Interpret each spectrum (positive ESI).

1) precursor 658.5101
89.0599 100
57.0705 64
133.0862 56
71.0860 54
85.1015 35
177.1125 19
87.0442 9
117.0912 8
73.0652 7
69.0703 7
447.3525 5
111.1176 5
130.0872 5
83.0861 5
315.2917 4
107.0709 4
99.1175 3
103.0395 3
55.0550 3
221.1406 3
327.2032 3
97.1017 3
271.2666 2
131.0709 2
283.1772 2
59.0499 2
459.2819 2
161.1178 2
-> [M+NH4]+ of C33H68O11; a weak lead is C13-Alcohol-10-ethoxylate, CCCCCCCCCCCCCOCCOCCOCCOCCOCCOCCOCCOCCOCCOCCO or something close to it. Likely class: Organooxygen compounds. Retention 9.7 min.
Chance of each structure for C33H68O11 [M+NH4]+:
  C13-Alcohol-10-ethoxylate, CCCCCCCCCCCCCOCCOCCOCCOCCOCCOCCOCCOCCOCCOCCO: 0.38
  CC(C)CCCCCCCCCCOCCOCCOCCOCCOCCOCCOCCOCCOCCOCCO: 0.04
  none of these: 0.58
Peak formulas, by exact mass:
  177.1125: C8H17O4+
  133.0862: C6H13O3+
  117.0912: C6H13O2+
  111.1176: C8H15+
  89.0599: C4H9O2+
  87.0442: C4H7O2+
  85.1015: C6H13+
  83.0861: C6H11+
  73.0652: C4H9O+
  71.0860: C5H11+
  69.0703: C5H9+
  57.0705: C4H9+

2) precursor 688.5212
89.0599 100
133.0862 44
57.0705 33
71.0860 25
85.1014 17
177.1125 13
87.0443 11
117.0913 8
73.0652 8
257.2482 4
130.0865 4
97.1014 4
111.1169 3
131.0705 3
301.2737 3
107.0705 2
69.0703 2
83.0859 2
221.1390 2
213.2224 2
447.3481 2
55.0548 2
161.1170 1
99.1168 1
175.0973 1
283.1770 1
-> [M+NH4]+ of C34H70O12; a weak lead is CCCCCCCCCCCCOCCOCCOCCOCCOCCOCCOCCOCCOCCOCCOCCO or something close to it. Likely class: Organooxygen compounds. Retention 9.7 min.
Chance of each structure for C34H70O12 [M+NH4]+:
  CCCCCCCCCCCCOCCOCCOCCOCCOCCOCCOCCOCCOCCOCCOCCO: 0.57
  none of these: 0.43
Peak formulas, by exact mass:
  257.2482: C16H33O2+
  177.1125: C8H17O4+
  133.0862: C6H13O3+
  117.0913: C6H13O2+
  89.0599: C4H9O2+
  87.0443: C4H7O2+
  85.1014: C6H13+
  73.0652: C4H9O+
  71.0860: C5H11+
  57.0705: C4H9+

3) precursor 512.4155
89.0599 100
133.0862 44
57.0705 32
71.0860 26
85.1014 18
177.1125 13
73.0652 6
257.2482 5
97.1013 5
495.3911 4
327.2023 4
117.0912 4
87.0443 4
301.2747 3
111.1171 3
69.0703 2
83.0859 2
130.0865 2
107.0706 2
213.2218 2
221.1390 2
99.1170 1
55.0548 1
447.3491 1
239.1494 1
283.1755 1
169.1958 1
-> [M+NH4]+ of C26H54O8; a weak lead is Dodecylheptaglycol, CCCCCCCCCCCCOCCOCCOCCOCCOCCOCCOCCO or something close to it. Likely class: Organooxygen compounds. Retention 9.7 min.
Chance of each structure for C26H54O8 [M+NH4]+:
  Dodecylheptaglycol, CCCCCCCCCCCCOCCOCCOCCOCCOCCOCCOCCO: 0.54
  none of these: 0.46
Peak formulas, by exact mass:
  495.3911: C26H55O8+ (loss of NH3)
  327.2023: C14H31O8+ (loss of C12H27N)
  257.2482: C16H33O2+
  177.1125: C8H17O4+
  133.0862: C6H13O3+
  117.0912: C6H13O2+
  97.1013: C7H13+
  89.0599: C4H9O2+
  87.0443: C4H7O2+
  85.1014: C6H13+
  73.0652: C4H9O+
  71.0860: C5H11+
  57.0705: C4H9+

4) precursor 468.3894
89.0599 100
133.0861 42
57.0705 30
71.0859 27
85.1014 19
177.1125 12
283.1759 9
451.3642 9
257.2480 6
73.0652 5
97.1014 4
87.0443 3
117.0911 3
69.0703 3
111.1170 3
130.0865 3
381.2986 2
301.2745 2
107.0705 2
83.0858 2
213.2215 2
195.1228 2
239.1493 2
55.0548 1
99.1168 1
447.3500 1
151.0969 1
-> [M+NH4]+ of C24H50O7; a weak lead is Hexaethylene glycol monododecyl ether, CCCCCCCCCCCCOCCOCCOCCOCCOCCOCCO or something close to it. Likely class: Organooxygen compounds. Retention 9.7 min.
Chance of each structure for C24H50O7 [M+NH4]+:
  Hexaethylene glycol monododecyl ether, CCCCCCCCCCCCOCCOCCOCCOCCOCCOCCO: 0.57
  none of these: 0.43
Peak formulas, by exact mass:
  451.3642: C24H51O7+ (loss of NH3)
  283.1759: C12H27O7+ (loss of C12H27N)
  257.2480: C16H33O2+
  85.1014: C6H13+
  73.0652: C4H9O+
  71.0859: C5H11+
  57.0705: C4H9+

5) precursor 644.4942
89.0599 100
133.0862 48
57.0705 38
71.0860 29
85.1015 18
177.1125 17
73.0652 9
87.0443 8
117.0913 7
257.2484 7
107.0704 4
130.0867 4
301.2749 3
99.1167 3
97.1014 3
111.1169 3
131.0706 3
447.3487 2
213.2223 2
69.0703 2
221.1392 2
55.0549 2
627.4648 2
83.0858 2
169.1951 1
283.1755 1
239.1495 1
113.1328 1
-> [M+NH4]+ of C32H66O11; a weak lead is CCCCCCCCCCCCOCCOCCOCCOCCOCCOCCOCCOCCOCCOCCO or something close to it. Likely class: Organooxygen compounds. Retention 9.7 min.
Chance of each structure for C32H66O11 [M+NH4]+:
  CCCCCCCCCCCCOCCOCCOCCOCCOCCOCCOCCOCCOCCOCCO: 0.54
  none of these: 0.46
Peak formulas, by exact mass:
  257.2484: C16H33O2+
  177.1125: C8H17O4+
  133.0862: C6H13O3+
  117.0913: C6H13O2+
  107.0704: C4H11O3+
  89.0599: C4H9O2+
  87.0443: C4H7O2+
  85.1015: C6H13+
  73.0652: C4H9O+
  71.0860: C5H11+
  57.0705: C4H9+

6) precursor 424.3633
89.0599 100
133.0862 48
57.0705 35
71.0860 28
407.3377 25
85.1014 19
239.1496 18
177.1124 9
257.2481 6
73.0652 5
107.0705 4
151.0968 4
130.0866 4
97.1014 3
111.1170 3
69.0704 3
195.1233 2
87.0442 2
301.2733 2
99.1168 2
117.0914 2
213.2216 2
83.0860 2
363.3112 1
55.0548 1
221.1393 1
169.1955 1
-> [M+NH4]+ of C22H46O6; a weak lead is Laureth-5, CCCCCCCCCCCCOCCOCCOCCOCCOCCO or something close to it. Likely class: Organooxygen compounds. Retention 9.7 min.
Chance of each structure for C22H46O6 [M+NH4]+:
  Laureth-5, CCCCCCCCCCCCOCCOCCOCCOCCOCCO: 0.69
  CCCCCC(C)CCCCCOCCOCCOCCOCCOCCO: 0.07
  CCCCCCCCC(C)CCOCCOCCOCCOCCOCCO: 0.06
  CCCCCCC(C)CCCCOCCOCCOCCOCCOCCO: 0.03
  none of these: 0.15
Peak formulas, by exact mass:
  407.3377: C22H47O6+ (loss of NH3)
  239.1496: C10H23O6+ (loss of C12H27N)
  85.1014: C6H13+
  73.0652: C4H9O+
  71.0860: C5H11+
  57.0705: C4H9+

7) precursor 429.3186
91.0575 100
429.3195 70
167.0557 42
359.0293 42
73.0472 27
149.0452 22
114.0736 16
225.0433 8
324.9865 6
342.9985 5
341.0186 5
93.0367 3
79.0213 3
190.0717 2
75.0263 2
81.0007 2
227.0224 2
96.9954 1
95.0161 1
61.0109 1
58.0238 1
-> Ion formula C22H46NaO6+; adduct and structure open. This ion alone may not settle the call. Much of the strong signal is not assigned to this ion. Retention 9.8 min.

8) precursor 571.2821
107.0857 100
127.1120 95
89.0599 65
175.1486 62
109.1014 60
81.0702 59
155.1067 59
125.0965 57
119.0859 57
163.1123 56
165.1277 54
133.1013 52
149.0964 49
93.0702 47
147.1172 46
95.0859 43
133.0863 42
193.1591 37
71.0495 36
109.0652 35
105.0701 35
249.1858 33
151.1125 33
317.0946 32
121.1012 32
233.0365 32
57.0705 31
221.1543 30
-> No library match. Candidate ion formulas, none certain: C32H44O7P+ (score 0.23, explains 100%); C22H43N4O13+ (score 0.08, explains 100%). Fragments with one fitting formula: 151.1125 C10H15O+, 147.1172 C11H15+, 133.1013 C10H13+, 121.1012 C9H13+, 119.0859 C9H11+, 109.1014 C8H13+, 109.0652 C7H9O+, 107.0857 C8H11+, 105.0701 C8H9+, 95.0859 C7H11+, 93.0702 C7H9+, 89.0599 C4H9O2+, 81.0702 C6H9+, 71.0495 C4H7O+, 57.0705 C4H9+. Retention 9.8 min.

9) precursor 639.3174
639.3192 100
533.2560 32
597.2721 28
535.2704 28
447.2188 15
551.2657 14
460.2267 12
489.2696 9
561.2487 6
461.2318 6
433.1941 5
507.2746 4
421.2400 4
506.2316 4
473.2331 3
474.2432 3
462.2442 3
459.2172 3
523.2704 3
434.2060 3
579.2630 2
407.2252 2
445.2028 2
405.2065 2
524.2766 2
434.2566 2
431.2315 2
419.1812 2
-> C37H43N4O6+; most likely C37H42N4O6 as [M+H]+. No structure assigned. Likely class: Tetrapyrroles and derivatives. Retention 9.8 min.
Peak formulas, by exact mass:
  639.3192: precursor
  597.2721: C34H37N4O6+ (loss of C3H6)
  579.2630: C34H35N4O5+ (loss of C3H8O)
  561.2487: C34H33N4O4+ (loss of C3H10O2)
  551.2657: C33H35N4O4+ (loss of C4H8O2)
  535.2704: C33H35N4O3+ (loss of C4H8O3)
  533.2560: C33H33N4O3+ (loss of C4H10O3)
  524.2766: C29H38N3O6+ (loss of C8H5N)
  523.2704: C32H35N4O3+ (loss of C5H8O3)
  489.2696: C25H37N4O6+ (loss of C12H6)
  474.2432: C33H32NO2+ (loss of C4H11N3O4)
  462.2442: C32H32NO2+ (loss of C5H11N3O4)
  434.2566: C24H36NO6+
  434.2060: C25H28N3O4+
  407.2252: C27H27N4+

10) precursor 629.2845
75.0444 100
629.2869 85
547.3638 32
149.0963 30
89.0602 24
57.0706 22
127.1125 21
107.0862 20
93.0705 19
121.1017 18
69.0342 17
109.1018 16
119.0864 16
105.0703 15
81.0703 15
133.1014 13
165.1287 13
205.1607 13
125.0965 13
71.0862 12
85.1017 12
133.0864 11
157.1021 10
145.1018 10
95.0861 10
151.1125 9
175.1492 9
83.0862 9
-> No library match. No formula scored well. Fragments with one fitting formula: 165.1287 C11H17O+, 157.1021 C12H13+, 151.1125 C10H15O+, 145.1018 C11H13+, 133.1014 C10H13+, 133.0864 C6H13O3+, 127.1125 C8H15O+, 125.0965 C8H13O+, 121.1017 C9H13+, 119.0864 C9H11+, 109.1018 C8H13+, 107.0862 C8H11+, 105.0703 C8H9+, 95.0861 C7H11+, 93.0705 C7H9+, 89.0602 C4H9O2+, 85.1017 C6H13+, 83.0862 C6H11+, 81.0703 C6H9+, 75.0444 C3H7O2+, 71.0862 C5H11+, 69.0342 C4H5O+, 57.0706 C4H9+. Retention 9.8 min.

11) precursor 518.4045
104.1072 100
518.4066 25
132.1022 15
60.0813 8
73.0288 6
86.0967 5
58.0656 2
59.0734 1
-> [M+H]+ of C28H55NO7; a weak lead is LDGCC 18:0, CCCCCCCCCCCCCCCCCC(=O)OCC(O)COC(OCC[N+](C)(C)C)C(=O)[O-] or something close to it. Retention 9.8 min.
Chance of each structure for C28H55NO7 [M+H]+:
  LDGCC 18:0, CCCCCCCCCCCCCCCCCC(=O)OCC(O)COC(OCC[N+](C)(C)C)C(=O)[O-]: 0.60
  none of these: 0.40
Peak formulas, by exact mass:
  518.4066: precursor
  132.1022: C6H14NO2+
  104.1072: C5H14NO+
  86.0967: C5H12N+
  73.0288: C3H5O2+
  60.0813: C3H10N+

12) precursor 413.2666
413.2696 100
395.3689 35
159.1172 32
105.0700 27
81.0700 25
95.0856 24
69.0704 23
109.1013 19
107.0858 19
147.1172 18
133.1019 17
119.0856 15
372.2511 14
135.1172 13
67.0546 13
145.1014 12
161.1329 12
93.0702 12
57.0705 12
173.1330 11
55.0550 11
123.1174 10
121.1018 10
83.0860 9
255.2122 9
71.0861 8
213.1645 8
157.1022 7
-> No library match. No formula scored well. Fragments with one fitting formula: 173.1330 C13H17+, 161.1329 C12H17+, 159.1172 C12H15+, 157.1022 C12H13+, 147.1172 C11H15+, 145.1014 C11H13+, 135.1172 C10H15+, 133.1019 C10H13+, 123.1174 C9H15+, 121.1018 C9H13+, 119.0856 C9H11+, 109.1013 C8H13+, 107.0858 C8H11+, 105.0700 C8H9+, 95.0856 C7H11+, 93.0702 C7H9+, 83.0860 C6H11+, 81.0700 C6H9+, 71.0861 C5H11+, 69.0704 C5H9+, 67.0546 C5H7+, 57.0705 C4H9+, 55.0550 C4H7+. Retention 9.9 min.

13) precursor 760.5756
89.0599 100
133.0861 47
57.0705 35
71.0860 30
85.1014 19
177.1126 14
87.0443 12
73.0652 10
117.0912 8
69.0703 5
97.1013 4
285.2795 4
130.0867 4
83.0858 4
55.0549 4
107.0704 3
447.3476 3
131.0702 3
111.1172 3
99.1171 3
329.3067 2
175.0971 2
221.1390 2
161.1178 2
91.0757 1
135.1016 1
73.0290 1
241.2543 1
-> [M+NH4]+ of C38H78O13; a weak lead is CCCCCCCCCCCCCCOCCOCCOCCOCCOCCOCCOCCOCCOCCOCCOCCOCCO or something close to it. Likely class: Organooxygen compounds. Retention 10.0 min.
Chance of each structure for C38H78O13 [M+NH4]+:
  CCCCCCCCCCCCCCOCCOCCOCCOCCOCCOCCOCCOCCOCCOCCOCCOCCO: 0.53
  none of these: 0.47
Peak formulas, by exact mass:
  285.2795: C18H37O2+
  177.1126: C8H17O4+
  133.0861: C6H13O3+
  117.0912: C6H13O2+
  97.1013: C7H13+
  89.0599: C4H9O2+
  87.0443: C4H7O2+
  85.1014: C6H13+
  73.0652: C4H9O+
  71.0860: C5H11+
  69.0703: C5H9+
  57.0705: C4H9+

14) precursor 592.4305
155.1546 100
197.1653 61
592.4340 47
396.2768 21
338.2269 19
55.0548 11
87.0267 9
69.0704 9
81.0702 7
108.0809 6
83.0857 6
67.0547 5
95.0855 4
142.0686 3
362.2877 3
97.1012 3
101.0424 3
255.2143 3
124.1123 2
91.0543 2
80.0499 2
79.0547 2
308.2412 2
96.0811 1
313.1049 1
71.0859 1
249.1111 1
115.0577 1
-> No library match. No formula scored well. Fragments with one fitting formula: 155.1546 C9H19N2+, 108.0809 C7H10N+, 83.0857 C6H11+, 81.0702 C6H9+, 69.0704 C5H9+, 55.0548 C4H7+. Retention 10.0 min.

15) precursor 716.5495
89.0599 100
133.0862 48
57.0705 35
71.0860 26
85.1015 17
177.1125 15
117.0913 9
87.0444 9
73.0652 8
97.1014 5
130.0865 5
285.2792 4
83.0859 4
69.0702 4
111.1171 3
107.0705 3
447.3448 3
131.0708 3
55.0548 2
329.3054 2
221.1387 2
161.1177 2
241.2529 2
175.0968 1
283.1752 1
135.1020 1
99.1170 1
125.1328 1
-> [M+NH4]+ of C36H74O12; a weak lead is CCCCCCCCCCCCCCOCCOCCOCCOCCOCCOCCOCCOCCOCCOCCOCCO or something close to it. Likely class: Organooxygen compounds. Retention 10.0 min.
Chance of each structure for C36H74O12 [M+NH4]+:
  CCCCCCCCCCCCCCOCCOCCOCCOCCOCCOCCOCCOCCOCCOCCOCCO: 0.57
  none of these: 0.43
Peak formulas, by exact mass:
  285.2792: C18H37O2+
  177.1125: C8H17O4+
  133.0862: C6H13O3+
  117.0913: C6H13O2+
  97.1014: C7H13+
  89.0599: C4H9O2+
  87.0444: C4H7O2+
  85.1015: C6H13+
  83.0859: C6H11+
  73.0652: C4H9O+
  71.0860: C5H11+
  57.0705: C4H9+

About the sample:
Organism or sample type: Cyanobacteria
Mass spectrometer: Q Exactive
Extract: crude extract
Study: Cyanobacteria 2286 metabolomics on Q Exactive
Accession: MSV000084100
